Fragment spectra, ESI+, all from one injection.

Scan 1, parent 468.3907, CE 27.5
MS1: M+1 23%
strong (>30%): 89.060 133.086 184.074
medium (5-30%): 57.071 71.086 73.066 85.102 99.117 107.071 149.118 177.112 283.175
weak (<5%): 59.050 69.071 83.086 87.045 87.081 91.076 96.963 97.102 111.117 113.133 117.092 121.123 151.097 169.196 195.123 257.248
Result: By mass alone: 149.118 C7H17O3+, 133.086 C6H13O3+, 107.071 C4H11O3+, 99.117 C7H15+, 89.060 C4H9O2+, 85.102 C6H13+, 73.066 C4H9O+. Possible markers: 133.086 (polyethylene glycol unit), 89.060 (polyethylene glycol unit). Elutes at 1.9 min.

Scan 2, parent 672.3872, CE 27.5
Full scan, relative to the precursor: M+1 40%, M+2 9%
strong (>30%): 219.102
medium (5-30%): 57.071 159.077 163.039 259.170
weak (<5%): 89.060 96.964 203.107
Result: Formula candidates: C36H54N3O9+, score 0.43. By mass alone: 159.077 C6H11N2O3+. Elutes at 1.8 min.

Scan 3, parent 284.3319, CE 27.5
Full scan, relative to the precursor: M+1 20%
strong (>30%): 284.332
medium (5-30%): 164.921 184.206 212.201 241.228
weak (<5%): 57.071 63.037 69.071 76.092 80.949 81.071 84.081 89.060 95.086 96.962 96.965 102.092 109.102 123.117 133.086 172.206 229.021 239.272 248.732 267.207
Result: Composition C19H42N+; not identified further. Elutes at 1.8 min.

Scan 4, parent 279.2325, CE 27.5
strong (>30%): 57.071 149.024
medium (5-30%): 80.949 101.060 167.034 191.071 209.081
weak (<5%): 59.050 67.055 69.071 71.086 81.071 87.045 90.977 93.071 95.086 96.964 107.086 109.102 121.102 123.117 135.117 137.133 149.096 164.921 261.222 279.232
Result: Composition C18H31O2+; not identified further. This scan alone may not settle the call. Some main peaks are unassigned, so the spectrum may be mixed. The spectrum may be mixed. Elutes at 1.8 min.

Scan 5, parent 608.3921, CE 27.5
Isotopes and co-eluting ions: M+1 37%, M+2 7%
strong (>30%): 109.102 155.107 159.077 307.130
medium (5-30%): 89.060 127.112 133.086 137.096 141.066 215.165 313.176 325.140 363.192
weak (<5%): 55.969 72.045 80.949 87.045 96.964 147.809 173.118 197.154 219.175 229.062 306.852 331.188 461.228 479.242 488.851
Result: Formula candidates: C32H54N3O8+, score 0.84. If C32H54N3O8+: peaks explained: 363.192 C19H27N2O5+, 325.140 C15H21N2O6+, 313.176 C15H25N2O5+, 307.130 C15H19N2O5+, 215.165 C12H23O3+, 159.077 C6H11N2O3+, 155.107 C9H15O2+, 141.066 C6H9N2O2+, 137.096 C9H13O+, 127.112 C8H15O+, 109.102 C8H13+. Elutes at 1.8 min.

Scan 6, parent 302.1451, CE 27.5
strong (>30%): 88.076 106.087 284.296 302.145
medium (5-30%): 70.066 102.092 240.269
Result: By mass alone: 106.087 C4H12NO2+, 102.092 C5H12NO+, 88.076 C4H10NO+, 70.066 C4H8N+. Possible markers: 70.066 (proline immonium). The spectrum may be mixed. Elutes at 1.9 min.

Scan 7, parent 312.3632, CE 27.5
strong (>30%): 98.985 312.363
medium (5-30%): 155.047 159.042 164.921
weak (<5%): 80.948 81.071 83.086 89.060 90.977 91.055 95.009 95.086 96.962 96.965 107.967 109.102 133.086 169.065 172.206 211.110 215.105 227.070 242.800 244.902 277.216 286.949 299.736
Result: By mass alone: 172.206 C11H26N+, 95.086 C7H11+, 91.055 C7H7+, 89.060 C4H9O2+, 81.071 C6H9+. The spectrum may be mixed. Elutes at 1.8 min.

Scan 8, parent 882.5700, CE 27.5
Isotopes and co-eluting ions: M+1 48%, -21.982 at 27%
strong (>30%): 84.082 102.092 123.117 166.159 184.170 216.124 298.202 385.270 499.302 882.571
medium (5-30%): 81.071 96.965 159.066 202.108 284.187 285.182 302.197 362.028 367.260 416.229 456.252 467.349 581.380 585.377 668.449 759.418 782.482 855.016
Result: By mass alone: 166.159 C11H20N+, 123.117 C9H15+, 102.092 C5H12NO+, 84.082 C5H10N+, 81.071 C6H9+. Possible markers: 84.082 (lysine or pipecolate immonium). Elutes at 1.7 min.

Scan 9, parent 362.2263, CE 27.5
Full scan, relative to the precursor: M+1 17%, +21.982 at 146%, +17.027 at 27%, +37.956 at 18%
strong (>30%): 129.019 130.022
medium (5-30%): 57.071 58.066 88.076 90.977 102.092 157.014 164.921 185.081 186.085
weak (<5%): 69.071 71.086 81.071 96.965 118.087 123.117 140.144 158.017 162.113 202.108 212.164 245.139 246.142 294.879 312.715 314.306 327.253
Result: [M+H]+ of C18H32O7, probably Tributyl citrate, CCCCOC(=O)CC(O)(CC(=O)OCCCC)C(=O)OCCCC. Likely class: Carboxylic acids and derivatives. What was isolated is the M+1 isotope of that ion. Elutes at 1.9 min.

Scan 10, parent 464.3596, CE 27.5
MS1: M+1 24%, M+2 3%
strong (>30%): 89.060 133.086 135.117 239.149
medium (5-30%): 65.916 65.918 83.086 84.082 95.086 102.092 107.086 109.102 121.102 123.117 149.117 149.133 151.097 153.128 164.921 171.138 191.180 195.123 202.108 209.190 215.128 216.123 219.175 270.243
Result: Best ion formula, uncertain: C24H50NO7+. This spectrum alone may not be enough to confirm it. Elutes at 1.8 min.
Chance of each structure for C24H46O7 [M+NH4]+: Tetraethylene glycol di(2-ethylhexanoate), CCCCC(CC)C(=O)OCCOCCOCCOCCOC(=O)C(CC)CCCC (0.48); 2-[2-[2-(2-octanoyloxyethoxy)ethoxy]ethoxy]ethyl octanoate, CCCCCCCC(=O)OCCOCCOCCOCCOC(=O)CCCCCCC (0.03); something else (0.49)
Peaks: 270.243 = C16H32NO2+ (loss of C8H18O5); 239.149 = C10H23O6+; 219.175 = C15H23O+; 216.123 = C10H18NO4+; 215.128 = C11H19O4+; 209.190 = C14H25O+; 202.108 = C9H16NO4+; 195.123 = C8H19O5+; 191.180 = C14H23+; 171.138 = C10H19O2+; 153.128 = C10H17O+; 151.097 = C6H15O4+; 149.133 = C11H17+; 149.117 = C7H17O3+; 135.117 = C10H15+; 123.117 = C9H15+; 121.102 = C9H13+; 109.102 = C8H13+; 107.086 = C8H11+; 95.086 = C7H11+; 83.086 = C6H11+

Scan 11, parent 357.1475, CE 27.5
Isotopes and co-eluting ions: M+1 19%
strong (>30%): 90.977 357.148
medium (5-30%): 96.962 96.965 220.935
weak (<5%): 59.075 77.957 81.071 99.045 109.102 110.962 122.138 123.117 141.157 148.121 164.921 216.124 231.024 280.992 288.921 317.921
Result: By mass alone: 123.117 C9H15+, 109.102 C8H13+. Elutes at 1.7 min.

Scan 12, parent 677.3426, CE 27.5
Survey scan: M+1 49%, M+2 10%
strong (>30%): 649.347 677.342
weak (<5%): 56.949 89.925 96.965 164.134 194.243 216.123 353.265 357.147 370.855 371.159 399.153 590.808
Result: Formula candidates: C36H50N2NaO9+, score 0.32. Elutes at 1.8 min.

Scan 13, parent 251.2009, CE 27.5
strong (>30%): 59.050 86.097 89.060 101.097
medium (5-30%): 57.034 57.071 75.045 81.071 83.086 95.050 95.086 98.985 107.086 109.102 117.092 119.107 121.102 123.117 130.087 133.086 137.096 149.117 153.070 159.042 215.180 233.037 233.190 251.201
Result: By mass alone: 137.096 C9H13O+, 123.117 C9H15+, 121.102 C9H13+, 119.107 C6H15O2+, 117.092 C6H13O2+, 109.102 C8H13+, 107.086 C8H11+, 101.097 C6H13O+, 95.086 C7H11+, 95.050 C6H7O+, 89.060 C4H9O2+, 86.097 C5H12N+, 83.086 C6H11+, 81.071 C6H9+, 75.045 C3H7O2+. Possible markers: 89.060 (polyethylene glycol unit), 86.097 (leucine or isoleucine immonium). The spectrum may be mixed. Elutes at 1.7 min.

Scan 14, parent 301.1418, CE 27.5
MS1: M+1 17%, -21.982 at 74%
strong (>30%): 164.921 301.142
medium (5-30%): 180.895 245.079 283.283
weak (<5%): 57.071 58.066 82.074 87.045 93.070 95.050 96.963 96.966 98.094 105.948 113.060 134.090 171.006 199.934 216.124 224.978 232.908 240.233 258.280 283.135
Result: Composition C16H22NaO4+; not identified further. Another ion of the same compound would help confirm this. Elutes at 1.8 min.

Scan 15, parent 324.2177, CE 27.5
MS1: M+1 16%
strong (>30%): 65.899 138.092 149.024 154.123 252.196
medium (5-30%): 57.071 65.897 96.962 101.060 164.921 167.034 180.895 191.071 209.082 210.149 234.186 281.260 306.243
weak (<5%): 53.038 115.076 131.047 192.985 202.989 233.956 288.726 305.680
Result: Best ion formula, uncertain: C18H30NO4+. Likely class: Benzene and substituted derivatives. Elutes at 1.8 min.
Peaks: 252.196 = C15H26NO2+ (loss of C3H4O2); 234.186 = C15H24NO+ (loss of C3H6O3); 210.149 = C12H20NO2+ (loss of C6H10O2); 209.082 = C11H13O4+ (loss of C7H17N); 167.034 = C8H7O4+ (loss of C10H23N); 154.123 = C9H16NO+ (loss of C9H14O3); 149.024 = C8H5O3+ (loss of C10H25NO); 115.076 = C6H11O2+; 101.060 = C5H9O2+; 57.071 = C4H9+

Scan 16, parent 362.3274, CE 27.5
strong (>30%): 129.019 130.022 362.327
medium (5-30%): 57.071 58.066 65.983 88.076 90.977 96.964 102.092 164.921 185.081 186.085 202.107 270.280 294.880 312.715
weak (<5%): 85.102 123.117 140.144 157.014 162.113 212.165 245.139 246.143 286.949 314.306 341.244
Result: Best ion formula, uncertain: C20H44NO4+. The spectrum may be mixed. Elutes at 1.8 min.

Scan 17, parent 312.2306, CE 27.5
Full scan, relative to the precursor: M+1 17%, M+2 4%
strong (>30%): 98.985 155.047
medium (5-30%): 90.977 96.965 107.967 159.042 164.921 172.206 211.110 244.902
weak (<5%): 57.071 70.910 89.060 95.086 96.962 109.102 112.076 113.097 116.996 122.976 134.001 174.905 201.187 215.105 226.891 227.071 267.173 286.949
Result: Best ion formula, uncertain: C14H35NO4P+. Likely class: Organic phosphoric acids and derivatives. This scan alone may not settle the call. Elutes at 1.9 min.
Peaks: 211.110 = C8H20O4P+ (loss of C6H15N); 172.206 = C11H26N+ (loss of C3H9O4P); 155.047 = C4H12O4P+ (loss of C10H23N); 98.985 = H4O4P+; 57.071 = C4H9+

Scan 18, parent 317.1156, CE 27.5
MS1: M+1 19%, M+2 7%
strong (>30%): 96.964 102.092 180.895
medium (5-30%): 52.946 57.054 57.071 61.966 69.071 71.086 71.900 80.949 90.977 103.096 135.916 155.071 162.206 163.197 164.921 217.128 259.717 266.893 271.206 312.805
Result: Composition C16H22KO4+; not identified further. Another ion of the same compound would help confirm this. Some main peaks are unassigned, so the spectrum may be mixed. Elutes at 1.9 min.

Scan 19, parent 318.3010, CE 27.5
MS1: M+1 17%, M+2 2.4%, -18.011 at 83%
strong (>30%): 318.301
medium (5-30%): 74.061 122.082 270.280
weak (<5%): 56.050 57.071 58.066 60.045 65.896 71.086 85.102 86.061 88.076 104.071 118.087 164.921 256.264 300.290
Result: Tentatively N,N-bis(2-hydroxyethyl)tetradecan-1-amine oxide, CCCCCCCCCCCCCC[N+]([O-])(CCO)CCO or a related isomer (C18H39NO3, [M+H]+). Likely class: Organonitrogen compounds. Elutes at 1.9 min.
Chance of each structure for C18H39NO3 [M+H]+: N,N-bis(2-hydroxyethyl)tetradecan-1-amine oxide, CCCCCCCCCCCCCC[N+]([O-])(CCO)CCO (0.68); something else (0.32)
Peaks: 318.301 = C18H40NO3+ precursor; 300.290 = C18H38NO2+ (loss of H2O); 270.280 = C17H36NO+ (loss of CH4O2); 122.082 = C4H12NO3+ (loss of C14H28); 118.087 = C5H12NO2+; 88.076 = C4H10NO+; 86.061 = C4H8NO+; 74.061 = C3H8NO+; 71.086 = C5H11+; 58.066 = C3H8N+; 57.071 = C4H9+; 56.050 = C3H6N+

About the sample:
Species: Homo sapiens
MS platform: Thermo Q Exactive Orbitrap
Sample metadata: extract: acetonitrile phase (polar lipids); material: adipose tissue; clinical group: healthy; extraction phase: ACN; sample source: Gluteal WAT; chromatography: Reversed phase; Thermo Accucore C18 (150 x 2.1mm,2.6um)
Data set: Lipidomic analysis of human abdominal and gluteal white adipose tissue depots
